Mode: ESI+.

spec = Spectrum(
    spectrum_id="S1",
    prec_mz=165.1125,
    peak_list={96.9215: 11, 103.0573: 6, 106.0656: (8, "C7H8N+"), 107.0599: (31, "C6H7N2+"), 108.0633: 6, 124.0861: (56, "C6H10N3+"), 125.0862: 9, 135.9711: 9, 148.0837: 13, 165.1124: (100, "C8H13N4+ precursor")}
)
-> Composition C8H13N4+; not identified further. This scan alone may not settle the call. Estimated probability 0.97. Retention time: 10.0 min.

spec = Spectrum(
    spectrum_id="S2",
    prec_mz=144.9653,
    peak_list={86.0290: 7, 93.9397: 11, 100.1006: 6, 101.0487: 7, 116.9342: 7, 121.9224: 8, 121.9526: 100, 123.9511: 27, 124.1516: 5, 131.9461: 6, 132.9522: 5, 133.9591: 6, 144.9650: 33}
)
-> Likely inorganic or metal-containing ion. Estimated probability 0.80. Retention time: 8.3 min.

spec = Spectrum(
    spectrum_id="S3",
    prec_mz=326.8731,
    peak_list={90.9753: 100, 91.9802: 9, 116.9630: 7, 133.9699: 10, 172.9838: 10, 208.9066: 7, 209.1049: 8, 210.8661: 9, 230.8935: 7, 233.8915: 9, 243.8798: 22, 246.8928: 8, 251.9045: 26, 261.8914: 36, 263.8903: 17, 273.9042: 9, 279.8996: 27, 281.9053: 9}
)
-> Reads as salt cluster ion (C2H6O6Cl2Na4K+). This scan alone may not settle the call. Estimated probability 0.89. Retention time: 9.8 min.

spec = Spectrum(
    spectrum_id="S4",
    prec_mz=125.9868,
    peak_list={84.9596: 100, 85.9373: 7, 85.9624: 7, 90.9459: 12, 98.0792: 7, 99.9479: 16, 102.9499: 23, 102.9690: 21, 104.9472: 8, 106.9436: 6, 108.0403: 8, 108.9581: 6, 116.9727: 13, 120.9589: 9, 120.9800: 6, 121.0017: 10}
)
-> Likely inorganic or metal-containing ion. This scan alone may not settle the call. Estimated probability 0.78. Retention time: 10.3 min.

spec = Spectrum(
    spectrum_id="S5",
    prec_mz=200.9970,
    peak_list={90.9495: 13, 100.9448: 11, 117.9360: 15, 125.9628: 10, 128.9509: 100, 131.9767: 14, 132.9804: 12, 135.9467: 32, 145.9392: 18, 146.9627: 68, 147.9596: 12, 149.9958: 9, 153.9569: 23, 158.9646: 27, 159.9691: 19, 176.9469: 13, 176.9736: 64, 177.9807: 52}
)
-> Likely inorganic or metal-containing ion. Estimated probability 0.80. Retention time: 10.2 min.

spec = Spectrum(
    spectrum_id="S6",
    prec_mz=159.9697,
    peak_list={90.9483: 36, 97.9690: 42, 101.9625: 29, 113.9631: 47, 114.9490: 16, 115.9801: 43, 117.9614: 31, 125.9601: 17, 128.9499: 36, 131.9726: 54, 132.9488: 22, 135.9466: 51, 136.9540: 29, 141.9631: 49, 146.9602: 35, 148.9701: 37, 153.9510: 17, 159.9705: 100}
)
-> Likely inorganic or metal-containing ion. This scan alone may not settle the call. Estimated probability 0.78. Retention time: 10.1 min.

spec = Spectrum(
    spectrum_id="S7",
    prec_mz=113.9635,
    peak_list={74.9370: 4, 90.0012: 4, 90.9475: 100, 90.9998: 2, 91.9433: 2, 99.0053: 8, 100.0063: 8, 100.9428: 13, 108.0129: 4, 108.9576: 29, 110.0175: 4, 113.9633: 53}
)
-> Likely inorganic or metal-containing ion. Estimated probability 0.80. Retention time: 10.1 min.

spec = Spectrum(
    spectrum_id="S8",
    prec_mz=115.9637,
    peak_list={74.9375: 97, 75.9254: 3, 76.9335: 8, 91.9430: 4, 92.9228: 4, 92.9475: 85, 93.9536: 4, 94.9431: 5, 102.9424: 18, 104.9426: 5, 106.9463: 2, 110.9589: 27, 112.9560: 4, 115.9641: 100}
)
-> Likely inorganic or metal-containing ion. Estimated probability 0.80. Retention time: 10.0 min.

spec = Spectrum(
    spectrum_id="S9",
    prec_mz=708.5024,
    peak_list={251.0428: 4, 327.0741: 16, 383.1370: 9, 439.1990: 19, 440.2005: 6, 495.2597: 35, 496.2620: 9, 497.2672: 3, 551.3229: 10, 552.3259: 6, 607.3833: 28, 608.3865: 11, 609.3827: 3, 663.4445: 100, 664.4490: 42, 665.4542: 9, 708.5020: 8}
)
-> Mass differences fit C2H7N to 663.4445. Tentative formulas, best first: C40H70NO9+ (91% of fragment height). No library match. Retention time: 9.9 min.

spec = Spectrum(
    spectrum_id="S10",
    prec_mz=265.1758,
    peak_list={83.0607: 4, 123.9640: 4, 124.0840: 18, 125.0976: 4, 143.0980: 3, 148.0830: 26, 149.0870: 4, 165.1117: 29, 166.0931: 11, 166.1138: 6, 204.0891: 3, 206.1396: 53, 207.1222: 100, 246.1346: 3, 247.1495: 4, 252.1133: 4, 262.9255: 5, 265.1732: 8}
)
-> Tentative formulas, best first: C11H25N2O5+ (61% of fragment height). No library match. Retention time: 10.0 min.

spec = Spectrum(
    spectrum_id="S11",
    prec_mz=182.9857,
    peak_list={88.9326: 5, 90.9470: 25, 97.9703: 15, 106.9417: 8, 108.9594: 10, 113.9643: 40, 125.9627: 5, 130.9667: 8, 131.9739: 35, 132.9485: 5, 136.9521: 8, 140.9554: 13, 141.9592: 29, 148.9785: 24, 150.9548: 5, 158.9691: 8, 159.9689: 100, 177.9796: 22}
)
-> Likely inorganic or metal-containing ion. Estimated probability 0.80. Retention time: 10.1 min.

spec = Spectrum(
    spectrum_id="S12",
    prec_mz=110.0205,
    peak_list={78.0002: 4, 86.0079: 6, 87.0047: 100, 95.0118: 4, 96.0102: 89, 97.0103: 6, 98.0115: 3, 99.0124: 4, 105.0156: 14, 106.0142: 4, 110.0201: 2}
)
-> Reads as magnesium adduct ion (MgC2H4N3O+). This scan alone may not settle the call. Estimated probability 0.90. Retention time: 10.5 min.

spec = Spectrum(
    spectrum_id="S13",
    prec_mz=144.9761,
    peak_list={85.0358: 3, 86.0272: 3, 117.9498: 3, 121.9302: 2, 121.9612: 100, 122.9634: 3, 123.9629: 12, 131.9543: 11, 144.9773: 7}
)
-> Likely inorganic or metal-containing ion. Estimated probability 0.80. Retention time: 9.4 min.

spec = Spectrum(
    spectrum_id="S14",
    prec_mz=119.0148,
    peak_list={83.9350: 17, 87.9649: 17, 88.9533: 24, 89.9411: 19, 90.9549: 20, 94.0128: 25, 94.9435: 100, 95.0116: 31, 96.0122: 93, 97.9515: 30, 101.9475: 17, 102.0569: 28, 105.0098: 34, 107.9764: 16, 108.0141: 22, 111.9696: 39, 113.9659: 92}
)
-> Likely inorganic or metal-containing ion. This scan alone may not settle the call. Estimated probability 0.78. Retention time: 10.3 min.

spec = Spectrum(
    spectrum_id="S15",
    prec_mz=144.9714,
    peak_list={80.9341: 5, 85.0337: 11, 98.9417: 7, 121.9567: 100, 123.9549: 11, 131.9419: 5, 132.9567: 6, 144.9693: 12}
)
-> Likely inorganic or metal-containing ion. Estimated probability 0.80. Retention time: 8.8 min.

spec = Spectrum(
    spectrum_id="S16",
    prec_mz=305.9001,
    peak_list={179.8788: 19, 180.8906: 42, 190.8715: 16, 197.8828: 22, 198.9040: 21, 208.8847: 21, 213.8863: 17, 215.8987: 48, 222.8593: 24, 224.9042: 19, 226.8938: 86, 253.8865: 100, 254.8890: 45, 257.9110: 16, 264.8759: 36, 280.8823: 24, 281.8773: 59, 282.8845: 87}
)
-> Likely inorganic or metal-containing ion. Estimated probability 0.80. Retention time: 10.2 min.

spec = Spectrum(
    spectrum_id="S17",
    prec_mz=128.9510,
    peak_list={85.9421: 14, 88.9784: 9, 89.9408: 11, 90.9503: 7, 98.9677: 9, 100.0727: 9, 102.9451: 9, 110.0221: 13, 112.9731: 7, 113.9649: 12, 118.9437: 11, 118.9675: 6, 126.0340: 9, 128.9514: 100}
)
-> Best ion formula, uncertain: C2H3Cl2O2+. This scan alone may not settle the call. Retention time: 10.4 min.

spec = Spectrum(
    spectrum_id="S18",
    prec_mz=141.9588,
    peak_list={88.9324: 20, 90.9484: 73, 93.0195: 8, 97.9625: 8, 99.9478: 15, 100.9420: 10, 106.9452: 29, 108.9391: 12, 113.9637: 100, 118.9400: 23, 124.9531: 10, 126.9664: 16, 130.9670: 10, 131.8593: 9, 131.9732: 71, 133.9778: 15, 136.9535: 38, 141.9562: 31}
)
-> Likely inorganic or metal-containing ion. This scan alone may not settle the call. Estimated probability 0.78. Retention time: 10.1 min.

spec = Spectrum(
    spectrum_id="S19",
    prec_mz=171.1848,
    peak_list={84.0828: 8, 96.0651: 5, 100.1131: (100, "C6H14N+"), 101.1176: 4, 101.9761: 3, 111.0512: 4, 112.0524: 7, 114.0904: 5, 123.0879: 7, 128.1455: 12, 171.1834: (30, "C10H23N2+ precursor")}
)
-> C10H23N2+; most likely C10H22N2 as [M+H]+. No structure assigned. This scan alone may not settle the call. Estimated probability 0.86. Retention time: 10.0 min.

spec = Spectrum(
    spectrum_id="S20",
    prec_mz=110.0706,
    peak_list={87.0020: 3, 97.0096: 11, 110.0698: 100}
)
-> Composition C5H8N3+; not identified further. This scan alone may not settle the call. Retention time: 10.0 min.

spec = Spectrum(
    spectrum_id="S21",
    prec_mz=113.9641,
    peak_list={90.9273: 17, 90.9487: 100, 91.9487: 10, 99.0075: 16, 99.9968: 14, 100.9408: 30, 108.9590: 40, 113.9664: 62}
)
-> Likely inorganic or metal-containing ion. Estimated probability 0.80. Retention time: 10.6 min.

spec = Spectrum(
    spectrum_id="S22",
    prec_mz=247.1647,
    peak_list={80.9454: 11, 90.9767: 6, 124.0648: 12, 124.0854: (100, "C6H10N3+"), 125.0724: 6, 125.0898: 8, 142.1202: 7, 148.0848: 19, 150.0865: 6, 153.9774: 6, 163.9627: 8, 165.1122: (6, "C8H13N4+"), 178.1275: 6, 190.9844: 7, 205.1304: 10, 206.1417: 9, 207.1414: 8}
)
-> Best ion formula, uncertain: C12H19N6+. This scan alone may not settle the call. Estimated probability 0.88. Retention time: 9.9 min.

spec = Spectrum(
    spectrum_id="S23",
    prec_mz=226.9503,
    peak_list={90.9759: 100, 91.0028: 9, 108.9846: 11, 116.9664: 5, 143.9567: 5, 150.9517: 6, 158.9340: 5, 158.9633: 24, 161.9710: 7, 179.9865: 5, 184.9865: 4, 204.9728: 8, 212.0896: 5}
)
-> Reads as salt cluster ion (C3HO4F3Na3+). This scan alone may not settle the call. Estimated probability 0.95. Retention time: 10.0 min.

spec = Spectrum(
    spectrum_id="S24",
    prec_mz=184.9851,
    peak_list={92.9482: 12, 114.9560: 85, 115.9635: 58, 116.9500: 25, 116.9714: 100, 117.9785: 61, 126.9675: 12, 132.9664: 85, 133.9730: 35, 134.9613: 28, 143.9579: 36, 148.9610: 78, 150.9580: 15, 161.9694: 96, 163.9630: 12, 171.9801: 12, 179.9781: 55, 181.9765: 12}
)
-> Likely inorganic or metal-containing ion. Estimated probability 0.80. Retention time: 10.0 min.

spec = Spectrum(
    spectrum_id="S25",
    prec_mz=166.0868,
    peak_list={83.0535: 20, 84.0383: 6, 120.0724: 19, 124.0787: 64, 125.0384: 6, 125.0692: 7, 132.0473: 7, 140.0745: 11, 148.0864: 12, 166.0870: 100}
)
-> Best ion formula, uncertain: C9H12NO2+. This scan alone may not settle the call. Much of the strong signal is not assigned to this ion. Retention time: 9.0 min.

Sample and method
Source given for the study: Escherichia coli
Mass spectrometer: maXis 4G
This injection: material: culture supernatant; medium: tryptic soy broth; extract: solid-phase extraction, methanol eluate
Data set: AMG Bloom Attack
Repository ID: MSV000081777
